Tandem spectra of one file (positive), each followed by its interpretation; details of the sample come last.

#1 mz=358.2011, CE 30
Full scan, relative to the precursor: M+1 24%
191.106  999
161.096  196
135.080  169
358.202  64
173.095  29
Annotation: Likely Bisphenol A diglycidyl ether, CC(C)(c1ccc(OCC2CO2)cc1)c1ccc(OCC2CO2)cc1 (C21H24O4, [M+NH4]+). RT = 4.1 min.
Assigned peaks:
- 135.080 C9H11O+
- 161.096 C11H13O+
- 191.106 C12H15O2+
- 358.202 C21H28NO4+ precursor
Possible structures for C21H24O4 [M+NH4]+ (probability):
- 0.90 Bisphenol A diglycidyl ether, CC(C)(c1ccc(OCC2CO2)cc1)c1ccc(OCC2CO2)cc1
- 0.10 other

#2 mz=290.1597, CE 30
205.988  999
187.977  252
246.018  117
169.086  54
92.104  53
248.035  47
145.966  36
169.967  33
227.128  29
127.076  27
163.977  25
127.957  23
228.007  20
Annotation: Ion formula probably C13H24NO6+. This spectrum alone may not be enough to confirm it. Some main peaks are unassigned, so the spectrum may be mixed. The spectrum may be mixed. RT = 4.1 min

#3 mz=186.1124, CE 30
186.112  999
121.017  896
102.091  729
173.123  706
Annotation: Ion formula probably C9H16NO3+. The spectrum may be mixed. RT = 4.6 min

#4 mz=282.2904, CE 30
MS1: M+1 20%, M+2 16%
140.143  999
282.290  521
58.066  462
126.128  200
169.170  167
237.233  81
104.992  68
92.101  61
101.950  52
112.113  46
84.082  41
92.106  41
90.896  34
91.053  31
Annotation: No annotation. RT = 4.8 min

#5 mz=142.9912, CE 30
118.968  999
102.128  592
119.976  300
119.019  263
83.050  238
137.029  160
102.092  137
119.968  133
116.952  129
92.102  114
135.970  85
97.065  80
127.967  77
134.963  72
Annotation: Reads as copper adduct ion (CuC6H8+). The spectrum may be mixed. RT = 4.8 min

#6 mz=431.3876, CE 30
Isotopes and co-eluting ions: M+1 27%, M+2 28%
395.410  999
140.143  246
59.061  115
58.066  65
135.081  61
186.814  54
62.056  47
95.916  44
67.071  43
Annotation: No confident match or formula. RT = 4.8 min

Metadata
Source: Homo sapiens
Mass spectrometer: Thermo Q Exactive Orbitrap
Material: cultured CD34+-derived reticulocytes
Extract: MeOH:MeCN:H2O (5:3:2)
Method: lipidomics, positive mode
Study: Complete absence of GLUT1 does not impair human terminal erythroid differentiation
